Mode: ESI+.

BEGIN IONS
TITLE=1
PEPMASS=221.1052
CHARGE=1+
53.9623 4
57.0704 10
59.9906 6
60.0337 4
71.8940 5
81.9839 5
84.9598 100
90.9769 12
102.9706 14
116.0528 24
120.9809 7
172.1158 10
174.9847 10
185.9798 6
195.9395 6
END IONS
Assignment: Best ion formula, uncertain: C10H18KN2O+. This ion alone may not settle the call. Some main peaks are unassigned, so the spectrum may be mixed. Observed at 3.4 min.

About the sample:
Acquired on: Q Exactive
Run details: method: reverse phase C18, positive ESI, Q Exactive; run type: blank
Title: ABX 3D Mouse Plates 1-16
